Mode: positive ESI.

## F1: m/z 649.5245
- +++ [over 50%]: 433.440 109.101 [C8H13+] 97.101 [C7H13+] 95.086 [C7H11+] 81.070 [C6H9+]
- ++ [10 to 50%]: 451.450 [C30H59O2+] 415.429 123.117 [C9H15+] 111.117 [C8H15+] 83.086 [C6H11+]
What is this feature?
Composition C36H73O9+; not identified further. Retention 398 s.

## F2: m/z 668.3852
- +++ [over 50%]: 309.242 [C19H33O3+] 235.205 [C16H27O+] 217.195 [C16H25+]
- ++ [10 to 50%]: 135.117 [C10H15+] 123.117 [C9H15+] 121.101 [C9H13+] 109.101 [C8H13+] 95.086 [C7H11+] 91.039 [C3H7O3+] 81.070 [C6H9+]
Identity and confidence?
Best ion formula, uncertain: C31H58NO14+. Retention 252 s.

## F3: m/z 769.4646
- +++ [over 50%]: 605.394 [C40H54NaO3+] 187.057 [C6H12NaO5+]
- ++ [10 to 50%]: 769.469 [precursor] 145.101 [C11H13+] 119.085 [C9H11+]
- + [up to 10%]: 534.330 195.003 159.116 [C12H15+] 157.101 [C12H13+] 109.101 [C8H13+]
What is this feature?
Likely formula C46H66O8 ([M+Na]+, ion C46H66NaO8+). Retention 357 s.

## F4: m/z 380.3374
- +++ [over 50%]: 89.060
- ++ [10 to 50%]: 363.310 [C20H43O5+ loss of NH3] 195.123 [C8H19O5+] 133.086 85.101 [C6H13+]
- + [up to 10%]: 364.782 257.247 177.112 151.097 [C6H15O4+] 107.070 [C4H11O3+]
Identity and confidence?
[M+NH4]+ of C20H42O5; probably 3,6,9,12-Tetraoxatetracosan-1-ol, CCCCCCCCCCCCOCCOCCOCCOCCO or a near isomer. Class: Organooxygen compounds. Retention 351 s.
Structure candidates for C20H42O5 [M+NH4]+, most likely first: 3,6,9,12-Tetraoxatetracosan-1-ol, CCCCCCCCCCCCOCCOCCOCCOCCO (83%) | 2-[2-[2-[2-(3-methylundecoxy)ethoxy]ethoxy]ethoxy]ethanol, CCCCCCCCC(C)CCOCCOCCOCCOCCO (6%) | none of these (11%)

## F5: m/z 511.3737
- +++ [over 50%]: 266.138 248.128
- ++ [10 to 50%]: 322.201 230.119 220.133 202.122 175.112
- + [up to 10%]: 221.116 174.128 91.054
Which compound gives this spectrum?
Ranked ion formulas (unconfirmed): C28H51N2O6+ 0.85. Assuming C28H51N2O6+: assigned ions: 322.201 C18H28NO4+, 266.138 C14H20NO4+, 248.128 C14H18NO3+, 221.116 C13H17O3+, 220.133 C13H18NO2+, 202.122 C13H16NO+, 175.112 C12H15O+, 174.128 C12H16N+, 91.054 C7H7+. Retention 460 s.

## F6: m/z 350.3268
- +++ [over 50%]: 151.096 [C6H15O4+] 89.060
- ++ [10 to 50%]: 333.300 [C19H41O4+ loss of NH3] 133.086 85.101 [C6H13+]
- + [up to 10%]: 180.146 113.132 [C8H17+] 107.070 99.117 [C7H15+]
Identity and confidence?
[M+NH4]+ of C19H40O4; a weak lead is 2-[2-(2-tridecoxyethoxy)ethoxy]ethanol, CCCCCCCCCCCCCOCCOCCOCCO or something close to it. Class: Organooxygen compounds. Retention 341 s.
Structure candidates for C19H40O4 [M+NH4]+, most likely first: 2-[2-(2-tridecoxyethoxy)ethoxy]ethanol, CCCCCCCCCCCCCOCCOCCOCCO (57%) | none of these (43%)

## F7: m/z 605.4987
- +++ [over 50%]: 111.117 [C8H15+] 97.101 [C7H13+] 95.085 [C7H11+] 83.086 [C6H11+] 81.070 [C6H9+]
- ++ [10 to 50%]: 407.424 [C28H55O+] 125.132 [C9H17+] 123.117 [C9H15+] 109.101 [C8H13+] 85.101 [C6H13+]
What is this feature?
[M+H]+ of C34H68O8; a weak lead is CC(O)CCCCCCCCCCCCCCCCCCCCCCCC(O)CCOC1OC(CO)C(O)C(O)C1O or something close to it. Retention 432 s.
Structure candidates for C34H68O8 [M+H]+, most likely first: CC(O)CCCCCCCCCCCCCCCCCCCCCCCC(O)CCOC1OC(CO)C(O)C(O)C1O (65%) | CC(CCCCCCCCCCCCCCCCCCCCCCCC(O)CCO)OC1OC(CO)C(O)C(O)C1O (in silico) (3%) | none of these (32%)

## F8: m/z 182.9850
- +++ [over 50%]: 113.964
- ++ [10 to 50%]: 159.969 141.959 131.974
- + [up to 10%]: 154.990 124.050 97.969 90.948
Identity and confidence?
Likely inorganic or metal-containing ion. Retention 280 s.

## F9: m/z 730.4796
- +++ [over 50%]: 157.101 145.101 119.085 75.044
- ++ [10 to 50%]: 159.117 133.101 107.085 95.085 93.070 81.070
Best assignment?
Fragments with one fitting formula: 159.117 C12H15+, 157.101 C12H13+, 145.101 C11H13+, 133.101 C10H13+, 119.085 C9H11+, 107.085 C8H11+, 95.085 C7H11+, 93.070 C7H9+, 81.070 C6H9+, 75.044 C3H7O2+. Ranked ion formulas (unconfirmed): C42H69NO7P+ 0.38. Retention 412 s.

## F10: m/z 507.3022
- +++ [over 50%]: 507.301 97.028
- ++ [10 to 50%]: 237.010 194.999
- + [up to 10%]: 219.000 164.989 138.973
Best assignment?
Fragments with one fitting formula: 97.028 C5H5O2+. Ranked ion formulas (unconfirmed): C22H43N4O9+ 0.18. Retention 379 s.

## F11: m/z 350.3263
- +++ [over 50%]: 151.096 [C6H15O4+] 89.060
- ++ [10 to 50%]: 333.300 [C19H41O4+ loss of NH3] 133.086 85.101 [C6H13+]
- + [up to 10%]: 107.070 [C4H11O3+] 99.117
What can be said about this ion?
[M+NH4]+ of C19H40O4; a weak lead is 2-[2-(2-tridecoxyethoxy)ethoxy]ethanol, CCCCCCCCCCCCCOCCOCCOCCO or something close to it. Retention 367 s.
Structure candidates for C19H40O4 [M+NH4]+, most likely first: 2-[2-(2-tridecoxyethoxy)ethoxy]ethanol, CCCCCCCCCCCCCOCCOCCOCCO (57%) | none of these (43%)

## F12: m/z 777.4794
- +++ [over 50%]: 188.143 [C13H18N+] 120.081 [C8H10N+]
- ++ [10 to 50%]: 749.484 [C43H65N4O7+ loss of CO] 403.295 [C24H39N2O3+] 387.264 [C23H35N2O3+] 319.202 [C18H27N2O3+] 86.096 [C5H12N+]
- + [up to 10%]: 415.259 [C24H35N2O4+] 256.227 [C15H30NO2+] 234.149 [C14H20NO2+]
Annotation?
Likely formula C44H64N4O8 ([M+H]+, ion C44H65N4O8+). Retention 468 s.

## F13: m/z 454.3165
- +++ [over 50%]: 194.081 [C10H12NO3+]
- ++ [10 to 50%]: 227.091 [C11H15O5+] 212.092 [C10H14NO4+] 199.097 [C10H15O4+] 195.065 [C10H11O4+] 167.070 [C9H11O3+] 166.086 [C9H12NO2+] 149.060 [C9H9O2+] 121.065 [C8H9O+] 99.080 [C6H11O+]
Identity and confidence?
Likely formula C25H43NO6 ([M+H]+, ion C25H44NO6+). This ion alone may not settle the call. Retention 336 s.

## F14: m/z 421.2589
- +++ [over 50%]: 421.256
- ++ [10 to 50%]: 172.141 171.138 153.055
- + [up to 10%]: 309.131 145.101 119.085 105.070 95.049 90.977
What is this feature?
Fragments with one fitting formula: 171.138 C10H19O2+, 153.055 C8H9O3+, 145.101 C11H13+, 119.085 C9H11+, 105.070 C8H9+, 95.049 C6H7O+. Retention 425 s.

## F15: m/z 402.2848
- +++ [over 50%]: 209.081 [C11H13O4+]
- ++ [10 to 50%]: 241.107 181.086 [C10H13O3+] 163.075 [C10H11O2+] 137.096 [C9H13O+] 135.080 [C9H11O+] 107.085 [C8H11+]
- + [up to 10%]: 199.096 [C10H15O4+] 167.107 [C10H15O2+] 153.091 [C9H13O2+]
Identity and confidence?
Best ion formula, uncertain: C21H40NO6+. Retention 394 s.

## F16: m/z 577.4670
- +++ [over 50%]: 379.393 [C26H51O+] 111.117 [C8H15+] 97.101 [C7H13+] 95.085 [C7H11+] 83.086 [C6H11+] 81.070 [C6H9+]
- ++ [10 to 50%]: 137.132 [C10H17+] 125.132 [C9H17+] 123.117 [C9H15+] 109.101 [C8H13+]
Which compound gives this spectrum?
[M+H]+ of C32H64O8; probably CC(O)CCCCCCCCCCCCCCCCCCCCCC(O)CCOC1OC(CO)C(O)C(O)C1O or a near isomer. Retention 370 s.
Structure candidates for C32H64O8 [M+H]+, most likely first: CC(O)CCCCCCCCCCCCCCCCCCCCCC(O)CCOC1OC(CO)C(O)C(O)C1O (77%) | none of these (23%)

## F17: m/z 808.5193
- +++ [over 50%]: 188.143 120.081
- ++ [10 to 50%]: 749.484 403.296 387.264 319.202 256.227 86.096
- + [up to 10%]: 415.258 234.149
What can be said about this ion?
Fragments with one fitting formula: 120.081 C8H10N+, 86.096 C5H12N+. Commonly read as 120.081 (phenylalanine immonium), though other structures fit. Retention 464 s.

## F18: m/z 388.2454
- +++ [over 50%]: 388.245 [precursor]
- ++ [10 to 50%]: 276.121 [C13H19NNaO4+] 194.117 [C11H16NO2+]
- + [up to 10%]: 216.100 [C11H15NNaO2+] 212.127 176.106 [C11H14NO+] 167.107 [C10H15O2+] 166.123 [C10H16NO+] 149.096 [C10H13O+] 134.096 [C9H12N+]
What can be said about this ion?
Likely formula C21H35NO4 ([M+Na]+, ion C21H35NNaO4+). This ion alone may not settle the call. Retention 378 s.

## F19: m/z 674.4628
- +++ [over 50%]: 323.185 [C18H27O5+] 267.123 [C14H19O5+]
- ++ [10 to 50%]: 527.299 489.246 471.237 433.186 [C23H29O8+] 415.175 219.174 [C15H23O+ from *Cc1cc(C(C)(C)C)c(O)c(C(C)(C)C)c1] 163.112 [C11H15O+] 107.049 [C7H7O+ hydroxybenzyl]
Annotation?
Likely CC(C)(C)c1cc(CCC(=O)OCC(CO)(CO)COC(=O)CCc2cc(C(C)(C)C)c(O)c(C(C)(C)C)c2)cc(C(C)(C)C)c1O (C39H60O8, [M+NH4]+). Retention 423 s.
Structure candidates for C39H60O8 [M+NH4]+, most likely first: CC(C)(C)c1cc(CCC(=O)OCC(CO)(CO)COC(=O)CCc2cc(C(C)(C)C)c(O)c(C(C)(C)C)c2)cc(C(C)(C)C)c1O (77%) | none of these (23%)

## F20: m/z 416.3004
- +++ [over 50%]: 209.081 [C11H13O4+]
- ++ [10 to 50%]: 241.107 181.086 [C10H13O3+] 163.075 [C10H11O2+] 137.096 [C9H13O+] 135.080 [C9H11O+] 107.086 [C8H11+]
- + [up to 10%]: 413.138 167.105 153.091 [C9H13O2+]
What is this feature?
Best ion formula, uncertain: C22H42NO6+. This spectrum alone may not be enough to confirm it. Retention 394 s.

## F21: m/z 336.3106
- +++ [over 50%]: 151.096 [C6H15O4+] 89.060
- ++ [10 to 50%]: 319.283 [C18H39O4+ loss of NH3] 133.086 85.101 [C6H13+]
- + [up to 10%]: 107.070 [C4H11O3+] 90.977
Which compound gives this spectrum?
[M+NH4]+ of C18H38O4; probably Triethylene Glycol Monododecyl Ether, CCCCCCCCCCCCOCCOCCOCCO or a near isomer. Class: Organooxygen compounds. Retention 353 s.
Structure candidates for C18H38O4 [M+NH4]+, most likely first: Triethylene Glycol Monododecyl Ether, CCCCCCCCCCCCOCCOCCOCCO (72%) | 2-[2-[2-(10-methylundecoxy)ethoxy]ethoxy]ethanol, CC(C)CCCCCCCCCOCCOCCOCCO (6%) | 2-[2-[2-(3-methylundecoxy)ethoxy]ethoxy]ethanol, CCCCCCCCC(C)CCOCCOCCOCCO (5%) | 2-[2-[2-(9-methylundecoxy)ethoxy]ethoxy]ethanol, CCC(C)CCCCCCCCOCCOCCOCCO (4%) | 2-[2-[2-(5-methylundecoxy)ethoxy]ethoxy]ethanol, CCCCCCC(C)CCCCOCCOCCOCCO (3%) | none of these (10%)

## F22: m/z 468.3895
- +++ [over 50%]: 133.086 89.060
- ++ [10 to 50%]: 451.364 [C24H51O7+ loss of NH3] 283.175 [C12H27O7+] 177.112 85.101 [C6H13+]
- + [up to 10%]: 416.115 257.247 [C16H33O2+] 200.837 169.122 [C10H17O2+]
What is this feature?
Likely formula C24H50O7 ([M+NH4]+, ion C24H54NO7+). Retention 348 s.
Structure candidates for C24H50O7 [M+NH4]+, most likely first: Hexaethylene glycol monododecyl ether, CCCCCCCCCCCCOCCOCCOCCOCCOCCOCCO (38%) | CCCCCCCCCCC(C)OCCOCCOCCOCCOCCOCCO (in silico) (5%) | none of these (57%)

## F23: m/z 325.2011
- +++ [over 50%]: 237.112 [C13H17O4+ loss of C5H12O] 209.117 [C12H17O3+]
- ++ [10 to 50%]: 269.138 [C14H21O5+ loss of C4H8]
- + [up to 10%]: 325.202 [precursor] 293.175 [C17H25O4+ loss of CH4O] 191.106 [C12H15O2+] 181.049 [C9H9O4+] 153.055 [C8H9O3+] 115.039 111.044 [C6H7O2+]
What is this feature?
Likely formula C18H28O5 ([M+H]+, ion C18H29O5+). Retention 287 s.

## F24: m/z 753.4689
- +++ [over 50%]: 187.058 [C6H12NaO5+]
- ++ [10 to 50%]: 753.469 [precursor] 589.400 [C40H54NaO2+] 145.101 [C11H13+]
- + [up to 10%]: 159.117 [C12H15+] 157.100 [C12H13+] 133.101 [C10H13+] 119.085 [C9H11+] 107.085 [C8H11+] 93.070 [C7H9+]
Best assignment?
Likely formula C46H66O7 ([M+Na]+, ion C46H66NaO7+). Retention 412 s.
Structure candidates for C46H66O7 [M+Na]+, most likely first: Myxoxanthophyll, CC(C=CC=C(C)C=CC=C(C)C=CC(OC1OC(C)C(O)C(O)C1O)C(C)(C)O)=CC=CC=C(C)C=CC=C(C)C=CC1=C(C)CC(O)CC1(C)C (16%) | none of these (84%)

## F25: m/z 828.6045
- +++ [over 50%]: 309.279 [C20H37O2+]
- ++ [10 to 50%]: 133.086 [C6H13O3+] 89.060 [C4H9O2+]
- + [up to 10%]: 83.086
What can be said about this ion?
[M+NH4]+ of C42H82O14; a weak lead is CCCCCCCCC=CCCCCCCCC(=O)OCCOCCOCCOCCOCCOCCOCCOCCOCCOCCOCCOCCO or something close to it. Retention 440 s.
Structure candidates for C42H82O14 [M+NH4]+, most likely first: CCCCCCCCC=CCCCCCCCC(=O)OCCOCCOCCOCCOCCOCCOCCOCCOCCOCCOCCOCCO (65%) | none of these (35%)

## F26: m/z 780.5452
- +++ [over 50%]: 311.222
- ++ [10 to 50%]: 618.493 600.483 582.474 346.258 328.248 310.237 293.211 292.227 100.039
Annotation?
Mass differences fit C6H10O5 to 618.493, C6H12O6 to 600.483. Fragments with one fitting formula: 100.039 C4H6NO2+. Retention 469 s.

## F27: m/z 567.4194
- +++ [over 50%]: 145.101 [C11H13+] 133.101 [C10H13+] 119.086 [C9H11+]
- ++ [10 to 50%]: 159.117 [C12H15+] 157.101 [C12H13+] 121.101 [C9H13+] 107.085 [C8H11+] 105.070 [C8H9+] 95.085 [C7H11+] 93.070 [C7H9+]
Which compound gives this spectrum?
Likely formula C40H54O2 ([M+H]+, ion C40H55O2+). Retention 453 s.
Structure candidates for C40H54O2 [M+H]+, most likely first: Diatoxanthin, CC(C#CC1=C(C)CC(O)CC1(C)C)=CC=CC(C)=CC=CC=C(C)C=CC=C(C)C=CC1=C(C)CC(O)CC1(C)C (11%) | none of these (89%)

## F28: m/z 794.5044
- +++ [over 50%]: 188.143 [C13H18N+] 120.081 [C8H10N+]
- ++ [10 to 50%]: 749.484 [C43H65N4O7+ loss of CH3NO] 403.296 [C24H39N2O3+] 387.264 [C23H35N2O3+] 319.202 [C18H27N2O3+] 256.227 [C15H30NO2+] 86.096 [C5H12N+]
- + [up to 10%]: 415.259 [C24H35N2O4+] 234.148 [C14H20NO2+]
What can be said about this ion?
Likely formula C44H64N4O8 ([M+NH4]+, ion C44H68N5O8+). Retention 465 s.

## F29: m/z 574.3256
- +++ [over 50%]: 313.273 [C19H37O3+]
- ++ [10 to 50%]: 239.237 [C16H31O+] 95.086 [C7H11+]
- + [up to 10%]: 331.285 [C19H39O4+] 257.248 [C16H33O2+] 123.117 [C9H15+] 109.101 [C8H13+] 85.101 [C6H13+] 83.086 [C6H11+] 81.070 [C6H9+]
Which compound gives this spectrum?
Tentatively the lipid SQMG 16:0 (C25H48O11S, [M+NH4]+). Retention 289 s.

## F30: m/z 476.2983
- +++ [over 50%]: 476.298 [precursor]
- ++ [10 to 50%]: 378.225 [C19H33NNaO5+ loss of C6H10O] 364.174 [C17H27NNaO6+]
- + [up to 10%]: 266.100 [C11H17NNaO5+] 179.091 [C7H15O5+] 118.141 81.878
Best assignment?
Likely formula C25H43NO6 ([M+Na]+, ion C25H43NNaO6+). Retention 337 s.

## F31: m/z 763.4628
- +++ [over 50%]: 188.143 [C13H18N+] 120.081 [C8H10N+]
- ++ [10 to 50%]: 735.469 [C42H63N4O7+ loss of CO] 403.295 [C24H39N2O3+] 401.241 [C20H35NO7+•] 373.248 [C22H33N2O3+] 305.186 [C17H25N2O3+] 256.227 [C15H30NO2+] 86.097 [C5H12N+]
- + [up to 10%]: 288.158 [C17H22NO3+]
What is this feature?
Likely formula C43H62N4O8 ([M+H]+, ion C43H63N4O8+). Retention 453 s.

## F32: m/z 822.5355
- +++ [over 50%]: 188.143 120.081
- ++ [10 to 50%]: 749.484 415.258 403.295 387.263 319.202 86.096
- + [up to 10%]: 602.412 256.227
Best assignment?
Fragments with one fitting formula: 120.081 C8H10N+, 86.096 C5H12N+. Commonly read as 120.081 (phenylalanine immonium), though other structures fit. Retention 466 s.

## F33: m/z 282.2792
- +++ [over 50%]: 282.279 [precursor] 97.101 [C7H13+] 83.086 [C6H11+]
- ++ [10 to 50%]: 265.252 [C18H33O+ loss of NH3] 247.242 [C18H31+ loss of H2O + NH3] 135.117 [C10H15+] 121.101 [C9H13+] 109.101 [C8H13+] 95.085 [C7H11+] 81.070 [C6H9+]
What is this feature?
Tentatively the lipid FA 18:1 amide (C18H35NO, [M+H]+). Retention 407 s.

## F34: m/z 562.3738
- +++ [over 50%]: 562.373 [precursor] 104.107 [C5H14NO+]
- ++ [10 to 50%]: 132.102 [C6H14NO2+]
- + [up to 10%]: 86.096 [C5H12N+]
Identity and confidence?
[M+H]+ of C32H51NO7; a weak lead is LDGCC 22:6, CCC=CCC=CCC=CCC=CCC=CCC=CCCC(=O)OCC(O)COC(OCC[N+](C)(C)C)C(=O)[O-] or something close to it. Retention 293 s.
Structure candidates for C32H51NO7 [M+H]+, most likely first: LDGCC 22:6, CCC=CCC=CCC=CCC=CCC=CCC=CCCC(=O)OCC(O)COC(OCC[N+](C)(C)C)C(=O)[O-] (67%) | CCC=CCC=CCC=CCC=CCC=CCC=CCCC(=O)OC(CO)COC(OCC[N+](C)(C)C)C(=O)[O-] (in silico) (3%) | none of these (30%)

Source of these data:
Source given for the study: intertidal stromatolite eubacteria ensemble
Acquired on: Q Exactive
Preparation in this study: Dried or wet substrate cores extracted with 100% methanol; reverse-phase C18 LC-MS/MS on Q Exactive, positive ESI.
Time: day 1
Extract: methanol (100%)
Setting: Middle of pool
Material: stromatolite substrate core
Core depth: bottom
Method: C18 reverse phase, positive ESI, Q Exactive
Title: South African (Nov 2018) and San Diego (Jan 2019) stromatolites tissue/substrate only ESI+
